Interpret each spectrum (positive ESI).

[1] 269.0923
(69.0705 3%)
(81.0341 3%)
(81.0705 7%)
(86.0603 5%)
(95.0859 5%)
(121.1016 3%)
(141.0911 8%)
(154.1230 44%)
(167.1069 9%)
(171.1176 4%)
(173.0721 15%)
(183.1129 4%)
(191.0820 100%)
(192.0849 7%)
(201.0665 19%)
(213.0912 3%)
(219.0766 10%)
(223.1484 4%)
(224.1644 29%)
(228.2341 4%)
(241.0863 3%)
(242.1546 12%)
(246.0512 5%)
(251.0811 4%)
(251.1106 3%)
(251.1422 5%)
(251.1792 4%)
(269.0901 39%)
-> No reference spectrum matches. Formula: undetermined. By mass alone: 141.0911 C8H13O2+, 86.0603 C4H8NO+, 81.0705 C6H9+. tR 737 s.

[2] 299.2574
(55.0552 16%) C4H7+
(57.0343 31%) C3H5O+
(57.0707 89%) C4H9+
(67.0549 22%) C5H7+
(69.0707 39%) C5H9+
(71.0863 69%) C5H11+
(81.0341 17%) C5H5O+
(81.0707 45%) C6H9+
(83.0862 35%) C6H11+
(85.1019 34%) C6H13+
(95.0862 68%) C7H11+
(97.1016 20%) C7H13+
(109.1015 36%) C8H13+
(111.0446 16%) C6H7O2+
(111.1169 14%) C8H15+
(123.1170 20%) C9H15+
(137.1333 12%) C10H17+
(183.0811 22%)
(197.0614 15%)
(211.0759 100%)
(212.0804 15%)
(220.9599 15%)
(239.1101 11%)
(243.2334 13%) C15H31O2+ (loss of C3H4O)
(254.1183 11%)
(271.1444 45%)
(272.1684 15%)
(299.2585 85%) C18H35O3+ precursor
-> Ion formula probably C18H35O3+. tR 737 s.

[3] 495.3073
(57.0708 10%) C4H9+
(60.0447 5%)
(67.0552 7%) C5H7+
(69.0707 6%) C5H9+
(71.0863 10%) C5H11+
(81.0705 17%) C6H9+
(83.0865 11%) C6H11+
(85.1020 4%)
(95.0862 13%) C7H11+
(97.1016 8%) C7H13+
(98.9848 35%) H4O4P+
(109.1018 11%) C8H13+
(111.1172 5%) C8H15+
(123.1177 6%) C9H15+
(155.0110 100%) C3H8O5P+
(173.0217 18%) C3H10O6P+
(260.0919 5%)
(323.3523 8%)
(341.3069 7%) C21H41O3+
(397.2432 7%)
-> Likely formula C24H47O8P ([M+H]+, ion C24H48O8P+). Likely class: Glycerophospholipids. tR 737 s.

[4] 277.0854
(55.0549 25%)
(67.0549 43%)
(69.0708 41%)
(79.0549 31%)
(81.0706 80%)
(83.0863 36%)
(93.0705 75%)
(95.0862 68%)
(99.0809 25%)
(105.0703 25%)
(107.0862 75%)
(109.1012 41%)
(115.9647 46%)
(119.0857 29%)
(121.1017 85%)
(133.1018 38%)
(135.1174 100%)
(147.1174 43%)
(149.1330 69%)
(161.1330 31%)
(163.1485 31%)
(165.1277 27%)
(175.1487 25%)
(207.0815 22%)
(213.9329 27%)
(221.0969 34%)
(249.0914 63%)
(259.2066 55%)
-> Ion formula probably C18H13O3+. Possibly formed in the source. tR 737 s.

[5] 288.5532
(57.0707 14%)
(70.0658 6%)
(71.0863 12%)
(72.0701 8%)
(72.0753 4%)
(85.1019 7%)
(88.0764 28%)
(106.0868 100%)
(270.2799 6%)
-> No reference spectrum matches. Formula: undetermined. By mass alone: 88.0764 C4H10NO+, 85.1019 C6H13+, 71.0863 C5H11+, 70.0658 C4H8N+. tR 738 s.

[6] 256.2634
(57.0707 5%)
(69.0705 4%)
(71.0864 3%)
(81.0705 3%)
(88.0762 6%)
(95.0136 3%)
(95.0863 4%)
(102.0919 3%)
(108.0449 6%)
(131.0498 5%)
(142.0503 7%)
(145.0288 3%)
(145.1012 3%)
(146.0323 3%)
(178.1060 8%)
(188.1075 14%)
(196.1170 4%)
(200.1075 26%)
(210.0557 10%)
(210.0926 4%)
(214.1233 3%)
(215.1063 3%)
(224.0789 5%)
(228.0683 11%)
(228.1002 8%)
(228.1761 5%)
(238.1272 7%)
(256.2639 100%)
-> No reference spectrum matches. Formula: undetermined. By mass alone: 102.0919 C5H12NO+, 88.0762 C4H10NO+, 69.0705 C5H9+. tR 738 s.

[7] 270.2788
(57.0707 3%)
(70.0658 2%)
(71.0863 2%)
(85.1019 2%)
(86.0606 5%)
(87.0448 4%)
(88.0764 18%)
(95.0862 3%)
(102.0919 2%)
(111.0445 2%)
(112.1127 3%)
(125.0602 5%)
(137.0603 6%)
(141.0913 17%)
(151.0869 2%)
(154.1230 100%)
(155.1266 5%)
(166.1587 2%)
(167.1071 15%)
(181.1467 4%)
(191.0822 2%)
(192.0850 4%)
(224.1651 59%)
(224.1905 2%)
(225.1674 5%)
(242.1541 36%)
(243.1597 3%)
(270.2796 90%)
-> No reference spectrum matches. Formula: undetermined. By mass alone: 88.0764 C4H10NO+, 86.0606 C4H8NO+. tR 738 s.

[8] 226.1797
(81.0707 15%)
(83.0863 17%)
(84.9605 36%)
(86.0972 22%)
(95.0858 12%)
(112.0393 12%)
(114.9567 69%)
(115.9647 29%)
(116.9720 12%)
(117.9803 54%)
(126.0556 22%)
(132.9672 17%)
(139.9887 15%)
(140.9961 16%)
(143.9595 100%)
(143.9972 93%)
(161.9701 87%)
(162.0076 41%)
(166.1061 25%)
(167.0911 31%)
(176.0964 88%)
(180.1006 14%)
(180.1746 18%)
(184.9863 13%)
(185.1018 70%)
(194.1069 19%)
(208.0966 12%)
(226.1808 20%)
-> Ion formula probably C13H24NO2+. This spectrum alone may not be enough to confirm it. Some main peaks are unassigned, so the spectrum may be mixed. tR 738 s.

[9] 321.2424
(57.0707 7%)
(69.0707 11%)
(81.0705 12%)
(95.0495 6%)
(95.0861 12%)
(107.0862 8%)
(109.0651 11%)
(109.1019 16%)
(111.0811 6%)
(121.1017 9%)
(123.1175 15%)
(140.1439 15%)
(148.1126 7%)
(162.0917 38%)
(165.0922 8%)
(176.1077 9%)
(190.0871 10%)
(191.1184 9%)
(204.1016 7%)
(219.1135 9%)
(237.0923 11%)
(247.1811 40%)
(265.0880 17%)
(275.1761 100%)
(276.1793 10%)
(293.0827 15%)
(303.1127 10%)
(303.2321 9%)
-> Ion formula probably C20H33O3+. Some main peaks are unassigned, so the spectrum may be mixed. tR 738 s.

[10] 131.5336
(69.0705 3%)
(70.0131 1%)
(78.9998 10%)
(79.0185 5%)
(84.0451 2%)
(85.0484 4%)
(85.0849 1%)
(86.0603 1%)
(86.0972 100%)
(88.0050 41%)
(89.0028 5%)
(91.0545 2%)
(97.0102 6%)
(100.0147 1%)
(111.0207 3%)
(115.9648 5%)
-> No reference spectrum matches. Formula: undetermined. tR 738 s.

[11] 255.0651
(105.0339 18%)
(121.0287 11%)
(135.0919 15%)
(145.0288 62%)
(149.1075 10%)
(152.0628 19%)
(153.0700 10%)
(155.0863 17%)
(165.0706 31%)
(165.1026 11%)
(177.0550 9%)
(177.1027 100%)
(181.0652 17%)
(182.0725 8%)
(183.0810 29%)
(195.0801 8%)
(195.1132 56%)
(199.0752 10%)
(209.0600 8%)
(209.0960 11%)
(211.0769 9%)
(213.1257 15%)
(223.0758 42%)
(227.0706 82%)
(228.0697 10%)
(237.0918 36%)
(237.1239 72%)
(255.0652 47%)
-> Likely formula C15H10O4 ([M+H]+, ion C15H11O4+). tR 738 s.

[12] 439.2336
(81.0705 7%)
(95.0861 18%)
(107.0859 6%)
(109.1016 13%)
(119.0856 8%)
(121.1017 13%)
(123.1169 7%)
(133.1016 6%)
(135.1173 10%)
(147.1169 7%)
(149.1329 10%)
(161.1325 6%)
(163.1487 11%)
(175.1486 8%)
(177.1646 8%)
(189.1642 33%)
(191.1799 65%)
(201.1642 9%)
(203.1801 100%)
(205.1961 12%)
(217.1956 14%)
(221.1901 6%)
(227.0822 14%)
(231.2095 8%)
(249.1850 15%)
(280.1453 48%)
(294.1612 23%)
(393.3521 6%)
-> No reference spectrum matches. Candidate ion formulas, none certain: C24H31N4O4+ (score 0.61, explains 97%). Top candidate: [M+H]+ of C24H30N4O4. If C24H31N4O4+: assigned ions: 294.1612 C18H20N3O+, 280.1453 C17H18N3O+, 227.0822 C13H11N2O2+, 221.1901 C15H25O+, 217.1956 C16H25+, 205.1961 C15H25+, 203.1801 C15H23+, 201.1642 C15H21+, 191.1799 C14H23+, 189.1642 C14H21+, 177.1646 C13H21+, 175.1486 C13H19+, 163.1487 C12H19+, 161.1325 C12H17+, 149.1329 C11H17+, 147.1169 C11H15+, 135.1173 C10H15+, 133.1016 C10H13+, 123.1169 C9H15+, 121.1017 C9H13+, 119.0856 C9H11+, 109.1016 C8H13+, 107.0859 C8H11+, 95.0861 C7H11+, 81.0705 C6H9+. tR 739 s.

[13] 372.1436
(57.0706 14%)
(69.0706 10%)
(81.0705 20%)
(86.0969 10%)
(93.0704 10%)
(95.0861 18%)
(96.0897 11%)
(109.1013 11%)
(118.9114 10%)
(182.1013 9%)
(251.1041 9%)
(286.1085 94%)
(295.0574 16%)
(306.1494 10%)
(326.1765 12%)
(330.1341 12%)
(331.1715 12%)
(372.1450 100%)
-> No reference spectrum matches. Candidate ion formulas, none certain: C20H22NO6+ (score 0.79, explains 64%). Top candidate: [M+H]+ of C20H21NO6. If C20H22NO6+: main product ions: 330.1341 C18H20NO5+, 286.1085 C16H16NO4+, 109.1013 C8H13+, 95.0861 C7H11+, 93.0704 C7H9+, 86.0969 C5H12N+, 81.0705 C6H9+, 69.0706 C5H9+, 57.0706 C4H9+. Mass differences fit C2H2O to 330.1341. tR 739 s.

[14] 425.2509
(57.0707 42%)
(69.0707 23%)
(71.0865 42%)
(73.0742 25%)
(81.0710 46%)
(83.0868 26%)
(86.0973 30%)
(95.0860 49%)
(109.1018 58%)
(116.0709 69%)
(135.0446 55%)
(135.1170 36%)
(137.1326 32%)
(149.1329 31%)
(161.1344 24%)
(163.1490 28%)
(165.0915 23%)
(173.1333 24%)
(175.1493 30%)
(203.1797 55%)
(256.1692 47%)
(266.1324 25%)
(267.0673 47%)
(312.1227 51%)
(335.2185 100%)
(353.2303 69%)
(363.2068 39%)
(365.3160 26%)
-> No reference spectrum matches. Formula: undetermined. By mass alone: 173.1333 C13H17+, 163.1490 C12H19+, 149.1329 C11H17+, 137.1326 C10H17+, 135.1170 C10H15+, 116.0709 C5H10NO2+, 109.1018 C8H13+, 95.0860 C7H11+. tR 739 s.

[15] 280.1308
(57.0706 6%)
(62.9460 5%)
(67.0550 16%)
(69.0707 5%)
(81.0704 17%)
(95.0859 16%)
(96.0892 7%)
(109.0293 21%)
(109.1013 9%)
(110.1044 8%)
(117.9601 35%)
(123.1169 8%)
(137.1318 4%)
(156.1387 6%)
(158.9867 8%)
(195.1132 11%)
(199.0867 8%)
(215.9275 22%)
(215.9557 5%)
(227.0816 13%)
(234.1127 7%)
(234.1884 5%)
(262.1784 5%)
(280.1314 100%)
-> Composition C16H19NNaO2+; not identified further. This ion alone may not settle the call. tR 739 s.

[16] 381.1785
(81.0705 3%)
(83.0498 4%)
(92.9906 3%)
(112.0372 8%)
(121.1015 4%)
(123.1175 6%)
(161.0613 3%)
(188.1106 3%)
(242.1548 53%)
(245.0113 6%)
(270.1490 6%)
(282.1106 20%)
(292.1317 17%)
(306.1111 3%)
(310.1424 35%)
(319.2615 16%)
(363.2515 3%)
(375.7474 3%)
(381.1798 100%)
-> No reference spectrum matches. Candidate ion formulas, none certain: C20H26N2NaO4+ (score 0.09, explains 66%). By mass alone: 123.1175 C9H15+, 121.1015 C9H13+, 83.0498 C5H7O+, 81.0705 C6H9+. tR 739 s.

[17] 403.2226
(81.0344 5%) C5H5O+
(119.0496 11%) C8H7O+
(121.1025 5%) C9H13+
(169.2190 5%)
(195.1374 5%)
(200.1061 7%)
(210.1492 15%) C12H20NO2+
(221.9366 7%)
(226.1249 8%)
(244.1339 93%) C15H18NO2+
(254.1174 14%)
(256.1701 100%) C17H22NO+
(272.1298 9%) C16H18NO3+
(357.1814 15%) C20H25N2O4+ (loss of C2H6O)
(359.2329 6%)
(385.2115 5%)
-> Ion formula probably C22H31N2O5+. This ion alone may not settle the call. tR 739 s.

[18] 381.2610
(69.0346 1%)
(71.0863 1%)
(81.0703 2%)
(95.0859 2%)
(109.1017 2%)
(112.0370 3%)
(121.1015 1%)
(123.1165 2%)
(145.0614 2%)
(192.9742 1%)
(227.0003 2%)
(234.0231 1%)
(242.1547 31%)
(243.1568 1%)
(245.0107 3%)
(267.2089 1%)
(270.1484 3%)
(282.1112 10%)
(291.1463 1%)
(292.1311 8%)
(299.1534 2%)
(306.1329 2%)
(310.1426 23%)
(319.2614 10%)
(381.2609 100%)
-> Composition C20H38NaO5+; not identified further. This ion alone may not settle the call. tR 739 s.

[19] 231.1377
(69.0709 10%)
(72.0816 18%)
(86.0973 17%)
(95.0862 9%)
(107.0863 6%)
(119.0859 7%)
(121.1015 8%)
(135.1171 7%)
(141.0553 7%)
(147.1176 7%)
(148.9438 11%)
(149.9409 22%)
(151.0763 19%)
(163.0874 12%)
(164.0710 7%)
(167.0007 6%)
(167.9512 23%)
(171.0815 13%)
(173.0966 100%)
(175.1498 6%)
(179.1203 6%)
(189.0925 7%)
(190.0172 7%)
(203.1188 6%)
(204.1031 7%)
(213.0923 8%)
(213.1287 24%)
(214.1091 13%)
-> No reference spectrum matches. Formula: undetermined. Mass differences fit H2O to 213.1287. By mass alone: 151.0763 C9H11O2+, 147.1176 C11H15+, 135.1171 C10H15+, 121.1015 C9H13+, 119.0859 C9H11+, 107.0863 C8H11+, 95.0862 C7H11+, 86.0973 C5H12N+, 72.0816 C4H10N+. tR 740 s.

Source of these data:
Source given for the study: cereal vinegar sediment (food)
Mass spectrometer: Q Exactive HF-X
Extract: 80% methanol
Material: cereal vinegar sediment
Method: positive mode, HSS T3, Q Exactive HF-X
Project: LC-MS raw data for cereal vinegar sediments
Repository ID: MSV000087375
